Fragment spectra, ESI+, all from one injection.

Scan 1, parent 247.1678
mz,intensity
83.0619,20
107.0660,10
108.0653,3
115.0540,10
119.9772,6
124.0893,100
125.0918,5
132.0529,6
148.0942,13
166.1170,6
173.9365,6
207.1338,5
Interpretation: Composition C12H19N6+; not identified further. A better scan would help confirm this. Much of the strong signal is not assigned to this ion. RT = 8.9 min

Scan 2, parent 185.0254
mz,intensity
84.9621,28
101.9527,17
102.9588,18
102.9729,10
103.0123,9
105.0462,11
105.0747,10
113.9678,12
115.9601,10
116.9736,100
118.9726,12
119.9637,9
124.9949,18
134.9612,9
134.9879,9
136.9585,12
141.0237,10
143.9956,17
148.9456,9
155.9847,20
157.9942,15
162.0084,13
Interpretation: Likely inorganic or metal-containing ion. RT = 9.2 min

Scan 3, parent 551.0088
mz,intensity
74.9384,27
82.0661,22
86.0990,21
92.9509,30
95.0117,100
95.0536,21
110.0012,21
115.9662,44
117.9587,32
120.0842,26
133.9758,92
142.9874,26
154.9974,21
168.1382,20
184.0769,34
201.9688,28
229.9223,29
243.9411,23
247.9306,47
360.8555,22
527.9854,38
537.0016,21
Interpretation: Likely inorganic or metal-containing ion. RT = 9.0 min

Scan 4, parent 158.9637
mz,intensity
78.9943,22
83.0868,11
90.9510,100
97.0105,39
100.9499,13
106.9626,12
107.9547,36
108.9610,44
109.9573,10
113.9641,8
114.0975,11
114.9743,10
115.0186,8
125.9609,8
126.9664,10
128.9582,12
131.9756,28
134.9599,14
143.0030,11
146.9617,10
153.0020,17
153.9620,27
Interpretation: Likely inorganic or metal-containing ion. RT = 10.4 min

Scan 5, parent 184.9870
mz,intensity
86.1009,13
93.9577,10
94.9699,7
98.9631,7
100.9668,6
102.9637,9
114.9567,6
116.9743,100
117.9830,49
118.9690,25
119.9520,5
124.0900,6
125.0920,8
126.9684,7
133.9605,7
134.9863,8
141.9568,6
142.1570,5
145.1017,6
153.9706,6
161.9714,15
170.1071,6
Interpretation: Likely inorganic or metal-containing ion. RT = 8.9 min

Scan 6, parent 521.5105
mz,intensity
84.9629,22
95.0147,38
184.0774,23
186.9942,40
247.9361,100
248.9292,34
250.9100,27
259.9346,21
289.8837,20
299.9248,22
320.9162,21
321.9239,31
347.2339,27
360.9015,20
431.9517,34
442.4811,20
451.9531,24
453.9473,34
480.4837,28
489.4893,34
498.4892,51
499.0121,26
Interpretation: Likely inorganic or metal-containing ion. RT = 9.3 min

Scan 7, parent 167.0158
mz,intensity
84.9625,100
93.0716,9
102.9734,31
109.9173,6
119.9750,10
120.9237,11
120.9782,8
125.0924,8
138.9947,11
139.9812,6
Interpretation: Likely inorganic or metal-containing ion. RT = 10.3 min

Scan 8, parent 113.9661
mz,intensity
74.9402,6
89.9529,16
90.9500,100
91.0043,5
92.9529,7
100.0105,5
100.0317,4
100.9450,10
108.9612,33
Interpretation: Likely inorganic or metal-containing ion. A better scan would help confirm this. RT = 9.2 min

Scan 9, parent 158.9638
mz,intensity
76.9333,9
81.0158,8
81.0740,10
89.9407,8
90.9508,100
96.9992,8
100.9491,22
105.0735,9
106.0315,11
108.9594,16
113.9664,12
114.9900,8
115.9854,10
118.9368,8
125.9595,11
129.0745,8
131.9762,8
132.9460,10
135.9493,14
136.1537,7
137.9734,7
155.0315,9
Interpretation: Likely inorganic or metal-containing ion. RT = 9.9 min

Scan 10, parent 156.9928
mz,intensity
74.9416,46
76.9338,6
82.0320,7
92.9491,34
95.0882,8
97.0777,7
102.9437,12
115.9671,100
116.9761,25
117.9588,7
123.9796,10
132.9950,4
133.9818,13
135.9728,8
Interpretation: Likely inorganic or metal-containing ion. RT = 8.9 min

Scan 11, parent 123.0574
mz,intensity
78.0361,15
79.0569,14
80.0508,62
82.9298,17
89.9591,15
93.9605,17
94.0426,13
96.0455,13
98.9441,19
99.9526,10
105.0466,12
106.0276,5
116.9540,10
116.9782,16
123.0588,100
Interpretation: Precursor loses H2O to 105.0466, HCN to 96.0455, HNCO to 80.0508, CH3NO to 78.0361. RT = 9.0 min

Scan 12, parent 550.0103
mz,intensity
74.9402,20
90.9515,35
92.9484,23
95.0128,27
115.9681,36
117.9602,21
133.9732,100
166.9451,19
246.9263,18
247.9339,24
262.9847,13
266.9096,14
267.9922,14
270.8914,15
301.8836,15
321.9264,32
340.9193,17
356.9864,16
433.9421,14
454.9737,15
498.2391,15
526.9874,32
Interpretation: Likely inorganic or metal-containing ion. RT = 9.5 min

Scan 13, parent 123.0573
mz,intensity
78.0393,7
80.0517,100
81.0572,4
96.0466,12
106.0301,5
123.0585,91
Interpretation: Precursor loses HCN to 96.0466, HNCO to 80.0517. RT = 10.2 min

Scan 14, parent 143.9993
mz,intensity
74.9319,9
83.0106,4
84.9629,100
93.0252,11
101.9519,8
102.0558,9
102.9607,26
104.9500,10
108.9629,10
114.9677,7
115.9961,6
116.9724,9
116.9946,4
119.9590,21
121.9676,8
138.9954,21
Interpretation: Likely inorganic or metal-containing ion. RT = 9.4 min

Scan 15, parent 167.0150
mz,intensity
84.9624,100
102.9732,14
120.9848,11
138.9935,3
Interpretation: Likely inorganic or metal-containing ion. RT = 9.2 min

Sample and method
Source: Mus musculus
MS platform: maXis
Study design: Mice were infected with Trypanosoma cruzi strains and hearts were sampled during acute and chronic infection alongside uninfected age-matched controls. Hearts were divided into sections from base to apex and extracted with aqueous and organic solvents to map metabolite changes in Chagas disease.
Sample metadata: health: chronic Trypanosoma cruzi infection (Chagas disease); material: heart tissue
Title: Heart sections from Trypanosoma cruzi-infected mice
